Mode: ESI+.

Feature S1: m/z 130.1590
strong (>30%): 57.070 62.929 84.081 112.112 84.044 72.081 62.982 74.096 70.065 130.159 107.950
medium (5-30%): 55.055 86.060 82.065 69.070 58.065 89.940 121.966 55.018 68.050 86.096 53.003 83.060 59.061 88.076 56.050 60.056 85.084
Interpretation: Tentative composition C8H20N+. Much of the strong signal is not assigned to this ion. Elutes at 11.7 min.

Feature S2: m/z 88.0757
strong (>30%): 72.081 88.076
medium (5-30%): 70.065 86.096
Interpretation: Ion formula C4H10NO+; adduct and structure open. Elutes at 11.5 min.

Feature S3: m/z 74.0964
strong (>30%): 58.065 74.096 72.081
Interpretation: Ion C4H12N+, likely [M+H]+ of C4H11N; structure open. Estimated probability 0.98. Elutes at 12.1 min.
Annotated peaks: 58.065 = C3H8N+ | 74.096 = precursor
Possible structures for C4H11N [M+H]+ (probability): 27% N,N-Dimethylethylamine, CCN(C)C | 17% Diethylamine, CCNCC | 56% something else

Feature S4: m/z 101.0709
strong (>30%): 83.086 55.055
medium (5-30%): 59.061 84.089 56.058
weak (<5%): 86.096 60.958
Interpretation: Tentative composition C4H9N2O+. Elutes at 12.3 min.

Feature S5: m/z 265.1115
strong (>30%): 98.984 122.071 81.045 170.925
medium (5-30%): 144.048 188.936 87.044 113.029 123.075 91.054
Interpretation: Ion formula C12H17N4OS+; adduct and structure open. Elutes at 11.9 min.

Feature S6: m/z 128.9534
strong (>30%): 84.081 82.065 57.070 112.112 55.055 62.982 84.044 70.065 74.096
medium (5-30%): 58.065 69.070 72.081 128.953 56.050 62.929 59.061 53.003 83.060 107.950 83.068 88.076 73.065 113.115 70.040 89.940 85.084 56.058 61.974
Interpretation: Unknown. Elutes at 11.7 min.

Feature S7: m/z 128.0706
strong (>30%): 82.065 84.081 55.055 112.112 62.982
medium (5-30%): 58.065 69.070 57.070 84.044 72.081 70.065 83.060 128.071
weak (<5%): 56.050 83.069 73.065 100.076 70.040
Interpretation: Ion C6H10NO2+, likely [M+H]+ of C6H9NO2; structure open. Estimated probability 0.82. Elutes at 11.7 min.
Annotated peaks: 55.055 = C4H7+ | 56.050 = C3H6N+ | 57.070 = C4H9+ | 58.065 = C3H8N+ | 69.070 = C5H9+ | 70.065 = C4H8N+ | 72.081 = C4H10N+ | 73.065 = C4H9O+ | 82.065 = C5H8N+ | 84.044 = C4H6NO+ | 84.081 = C5H10N+ | 100.076 = C5H10NO+ | 128.071 = precursor

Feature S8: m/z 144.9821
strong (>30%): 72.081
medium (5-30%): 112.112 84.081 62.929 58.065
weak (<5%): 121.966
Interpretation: No annotation. Elutes at 11.8 min.

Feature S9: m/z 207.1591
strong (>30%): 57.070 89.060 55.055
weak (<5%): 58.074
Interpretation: Tentatively Triethylene glycol monobutyl ether, CCCCOCCOCCOCCO (C10H22O4, [M+H]+). Likely class: Organooxygen compounds. Estimated probability 0.58. Elutes at 11.9 min.
Annotated peaks: 55.055 = C4H7+ | 57.070 = C4H9+ | 89.060 = C4H9O2+
Possible structures for C10H22O4 [M+H]+ (probability): 58% Triethylene glycol monobutyl ether, CCCCOCCOCCOCCO | 42% something else

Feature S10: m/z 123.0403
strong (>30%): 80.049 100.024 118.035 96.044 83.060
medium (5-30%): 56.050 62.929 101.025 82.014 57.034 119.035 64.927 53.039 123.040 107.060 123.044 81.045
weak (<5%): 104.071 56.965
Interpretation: By mass alone: 57.034 C3H5O+, 56.050 C3H6N+, 53.039 C4H5+. Elutes at 11.6 min.

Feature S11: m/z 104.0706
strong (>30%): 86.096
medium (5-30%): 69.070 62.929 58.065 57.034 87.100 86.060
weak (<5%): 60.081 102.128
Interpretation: Ion C4H10NO2+, likely [M+H]+ of C4H9NO2; structure open. Much of the strong signal is not assigned to this ion. Elutes at 11.8 min.

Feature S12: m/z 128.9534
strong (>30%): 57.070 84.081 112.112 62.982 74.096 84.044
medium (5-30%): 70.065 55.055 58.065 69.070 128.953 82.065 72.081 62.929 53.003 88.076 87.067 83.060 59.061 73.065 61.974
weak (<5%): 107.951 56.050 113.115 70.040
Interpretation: Unknown. Elutes at 12.1 min.

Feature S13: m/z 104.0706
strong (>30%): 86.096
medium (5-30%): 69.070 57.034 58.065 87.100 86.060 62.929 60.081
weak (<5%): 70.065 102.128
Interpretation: Ion formula C4H10NO2+; adduct and structure open. Much of the strong signal is not assigned to this ion. Elutes at 12.4 min.

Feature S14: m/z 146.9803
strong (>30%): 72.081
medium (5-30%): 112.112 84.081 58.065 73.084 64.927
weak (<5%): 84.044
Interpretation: Unknown. Elutes at 11.5 min.

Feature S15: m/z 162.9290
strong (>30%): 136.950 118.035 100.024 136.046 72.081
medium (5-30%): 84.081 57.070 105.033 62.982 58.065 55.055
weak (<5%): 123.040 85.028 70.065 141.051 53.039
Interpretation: Not annotated. Elutes at 12.2 min.

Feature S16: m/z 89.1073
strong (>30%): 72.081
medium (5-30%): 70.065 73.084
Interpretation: Ion C4H13N2+, likely [M+H]+ of C4H12N2; structure open. Likely class: Organonitrogen compounds. Estimated probability 0.88. Elutes at 11.6 min.
Annotated peaks: 72.081 = C4H10N+
Possible structures for C4H12N2 [M+H]+ (probability): 45% Putrescine, NCCCCN | 55% something else

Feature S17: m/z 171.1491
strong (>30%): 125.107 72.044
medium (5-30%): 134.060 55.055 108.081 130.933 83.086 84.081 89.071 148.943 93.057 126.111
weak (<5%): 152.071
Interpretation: Ion C9H19N2O+, likely [M+H]+ of C9H18N2O; structure open. Estimated probability 0.77. Elutes at 11.7 min.
Annotated peaks: 55.055 = C4H7+ | 72.044 = C3H6NO+ | 83.086 = C6H11+ | 84.081 = C5H10N+ | 89.071 = C3H9N2O+ | 108.081 = C7H10N+ | 125.107 = C7H13N2+

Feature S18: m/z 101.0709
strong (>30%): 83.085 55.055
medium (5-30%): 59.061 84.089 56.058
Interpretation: Tentative composition C4H9N2O+. Elutes at 11.8 min.

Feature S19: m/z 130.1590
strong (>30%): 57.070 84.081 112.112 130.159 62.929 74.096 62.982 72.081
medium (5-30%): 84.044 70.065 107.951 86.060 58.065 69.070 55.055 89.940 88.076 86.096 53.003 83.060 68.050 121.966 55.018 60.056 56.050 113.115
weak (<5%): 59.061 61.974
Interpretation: Ion formula C8H20N+; adduct and structure open. Elutes at 12.3 min.

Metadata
Organism: Escherichia coli
Mass spectrometer: Exactive (Thermo Scientific)
Study design: Untargeted LC-MS metabolomics of Escherichia coli treated with eight antibacterial compounds, with blinded analysis to infer modes of action. An untreated control was followed over 4 h to show metabolome drift over time.
Preparation in this study: Extraction with chloroform:methanol:water (1:3:1) for HILIC (ZIC-pHILIC) or 2:1 chloroform:methanol for lipids (C30 reverse phase); UltiMate 3000 RSLC coupled to Exactive Orbitrap.
Project: MetaboLights MTBLS464 - GNPS Untargeted Metabolomics To Ascertain Antibiotic Modes of Action
Accession: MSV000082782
